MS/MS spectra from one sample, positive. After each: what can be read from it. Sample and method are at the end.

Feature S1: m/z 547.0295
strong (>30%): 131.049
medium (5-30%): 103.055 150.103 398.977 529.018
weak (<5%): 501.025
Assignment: By mass alone: 150.103 C8H12N3+, 103.055 C8H7+. Retention time: 644 s.

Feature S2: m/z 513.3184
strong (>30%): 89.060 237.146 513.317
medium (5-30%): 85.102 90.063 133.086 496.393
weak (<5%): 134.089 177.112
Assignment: By mass alone: 133.086 C6H13O3+, 89.060 C4H9O2+, 85.102 C6H13+. Retention time: 647 s.

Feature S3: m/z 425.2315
strong (>30%): 169.049 [C8H9O4+] 181.049 [C9H9O4+] 237.112 [C13H17O4+] 283.096 [C17H15O4+] 301.107
medium (5-30%): 91.055 [C7H7+] 105.070 [C8H9+] 268.073
weak (<5%): 337.143 [C21H21O4+]
Assignment: Ion C26H33O5+, likely [M+H]+ of C26H32O5; structure open. Retention time: 652 s.
Chance of each structure for C26H32O5 [M+H]+: 0.35 COC1(CC=C(C)C)C(=O)C(C(=O)CCc2ccccc2)=C(O)C(CC=C(C)C)=C1O; 0.65 something else

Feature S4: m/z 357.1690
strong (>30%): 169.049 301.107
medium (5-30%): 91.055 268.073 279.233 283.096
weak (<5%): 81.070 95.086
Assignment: Ion C21H25O5+, likely [M+H]+ of C21H24O5; structure open. Retention time: 653 s.

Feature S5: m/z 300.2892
strong (>30%): 95.086 [C7H11+] 283.263 300.290 [C18H38NO2+ precursor]
medium (5-30%): 81.070 [C6H9+] 85.102 [C6H13+] 89.060 97.101 [C7H13+] 109.102 [C8H13+] 110.058 110.887 133.086 140.050 258.281 [C16H36NO+] 264.140 265.144 282.280 [C18H36NO+]
Assignment: Composition C18H38NO2+; not identified further. Class: Organonitrogen compounds. Retention time: 654 s.

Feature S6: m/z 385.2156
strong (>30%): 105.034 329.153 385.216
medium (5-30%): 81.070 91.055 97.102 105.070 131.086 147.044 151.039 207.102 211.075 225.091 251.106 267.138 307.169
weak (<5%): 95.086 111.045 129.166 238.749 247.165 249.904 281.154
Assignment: Neutral losses: C6H6 to 307.169. By mass alone: 131.086 C10H11+, 105.070 C8H9+, 97.102 C7H13+, 95.086 C7H11+, 91.055 C7H7+, 81.070 C6H9+. Ranked ion formulas (unconfirmed): C19H33N2O4S+ 0.15. Retention time: 662 s.

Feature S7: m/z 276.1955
strong (>30%): 120.045 [C7H6NO+] 138.055 [C7H8NO2+]
medium (5-30%): 83.086 [C6H11+]
Assignment: Tentatively Menthyl anthranilate, CC1CCC(C(C)C)C(OC(=O)c2ccccc2N)C1 (C17H25NO2, [M+H]+). Class: Prenol lipids. Retention time: 663 s.
Chance of each structure for C17H25NO2 [M+H]+: 0.69 Menthyl anthranilate, CC1CCC(C(C)C)C(OC(=O)c2ccccc2N)C1; 0.15 Citronellyl anthranilate, CC(C)=CCCC(C)CCOC(=O)c1ccccc1N; 0.16 something else

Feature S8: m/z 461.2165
strong (>30%): 259.132 271.132 277.143 [C16H21O4+] 289.143 [C17H21O4+]
medium (5-30%): 155.070 [C8H11O3+] 167.070 [C9H11O3+] 193.086 [C11H13O3+] 223.096 [C12H15O4+] 229.122 [C15H17O2+] 243.136 295.154 307.155 [C17H23O5+] 443.206
weak (<5%): 231.137 [C15H19O2+] 359.149 [C20H23O6+]
Assignment: Ion C25H33O8+, likely [M+H]+ of C25H32O8; structure open. Retention time: 665 s.

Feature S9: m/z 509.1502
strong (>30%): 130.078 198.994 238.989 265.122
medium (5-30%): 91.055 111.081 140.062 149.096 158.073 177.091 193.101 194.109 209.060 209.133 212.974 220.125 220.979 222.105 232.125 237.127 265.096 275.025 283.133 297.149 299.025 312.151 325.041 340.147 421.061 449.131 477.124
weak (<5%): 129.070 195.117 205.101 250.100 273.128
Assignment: Likely calcium adduct ion: CaC15H32N3O12Na+. Retention time: 666 s.

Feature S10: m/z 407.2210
strong (>30%): 219.101 [C13H15O3+]
medium (5-30%): 91.055 [C7H7+] 105.070 [C8H9+] 151.039 [C8H7O3+] 163.039 [C9H7O3+] 181.049 [C9H9O4+] 275.163 407.222 [C26H31O4+ precursor]
weak (<5%): 313.131
Assignment: Ion C26H31O4+, likely [M+H]+ of C26H30O4; structure open. Retention time: 671 s.

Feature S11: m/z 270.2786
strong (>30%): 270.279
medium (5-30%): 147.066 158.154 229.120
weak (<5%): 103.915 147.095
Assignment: Ion C17H36NO+, likely [M+H]+ of C17H35NO; structure open. Retention time: 671 s.

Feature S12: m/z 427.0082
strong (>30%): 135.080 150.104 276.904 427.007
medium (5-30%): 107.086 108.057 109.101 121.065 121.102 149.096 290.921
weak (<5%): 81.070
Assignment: By mass alone: 149.096 C10H13O+, 121.102 C9H13+, 121.065 C8H9O+, 109.101 C8H13+, 107.086 C8H11+. Retention time: 672 s.

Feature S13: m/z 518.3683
strong (>30%): 159.065 [C7H11O4+] 381.299
medium (5-30%): 81.070 [C6H9+] 83.086 [C6H11+] 95.086 [C7H11+] 97.101 [C7H13+] 125.096 [C8H13O+] 189.112 [C9H17O4+] 227.127 [C12H19O4+] 245.138 265.253 [C18H33O+] 313.274 [C19H37O3+] 483.366
Assignment: Tentatively 2,3-diacetyloxypropyl 12-acetyloxyoctadecanoate, CCCCCCC(CCCCCCCCCCC(=O)OCC(COC(C)=O)OC(C)=O)OC(C)=O or a related isomer (C27H48O8, [M+NH4]+). Retention time: 679 s.
Chance of each structure for C27H48O8 [M+NH4]+: 0.23 2,3-diacetyloxypropyl 12-acetyloxyoctadecanoate, CCCCCCC(CCCCCCCCCCC(=O)OCC(COC(C)=O)OC(C)=O)OC(C)=O; 0.08 2,3-diacetyloxypropyl 9-acetyloxyoctadecanoate, CCCCCCCCCC(CCCCCCCC(=O)OCC(COC(C)=O)OC(C)=O)OC(C)=O; 0.08 2,3-diacetyloxypropyl 10-acetyloxyoctadecanoate, CCCCCCCCC(CCCCCCCCC(=O)OCC(COC(C)=O)OC(C)=O)OC(C)=O; 0.06 1,3-diacetyloxypropan-2-yl 10-acetyloxyoctadecanoate, CCCCCCCCC(CCCCCCCCC(=O)OC(COC(C)=O)COC(C)=O)OC(C)=O; 0.05 1,3-diacetyloxypropan-2-yl 9-acetyloxyoctadecanoate, CCCCCCCCCC(CCCCCCCC(=O)OC(COC(C)=O)COC(C)=O)OC(C)=O; 0.50 something else

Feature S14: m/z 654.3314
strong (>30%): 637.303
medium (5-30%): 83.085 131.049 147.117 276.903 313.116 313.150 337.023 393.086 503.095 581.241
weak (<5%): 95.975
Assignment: Best ion formula, uncertain: C33H54NO8P2+. This scan alone may not settle the call. Retention time: 680 s.

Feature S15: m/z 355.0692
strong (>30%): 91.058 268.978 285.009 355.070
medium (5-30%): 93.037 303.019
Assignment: Likely siloxane background ion. Retention time: 687 s.

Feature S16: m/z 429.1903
strong (>30%): 245.117 [C15H17O3+] 257.117 [C16H17O3+] 263.128 [C15H19O4+] 275.127 [C16H19O4+]
medium (5-30%): 155.070 [C8H11O3+] 167.070 [C9H11O3+] 229.121
weak (<5%): 217.123 [C14H17O2+] 429.190 [C24H29O7+ precursor]
Assignment: Ion C24H29O7+, likely [M+H]+ of C24H28O7; structure open. Retention time: 688 s.

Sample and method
Source given for the study: environmental samples
Acquired on: Q Exactive
Preparation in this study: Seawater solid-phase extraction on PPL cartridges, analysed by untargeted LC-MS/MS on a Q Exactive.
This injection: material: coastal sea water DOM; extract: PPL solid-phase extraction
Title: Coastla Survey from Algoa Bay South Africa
Tags: DOM, South Africa, Algoa Bay, Environmental Metabolomics, NTS
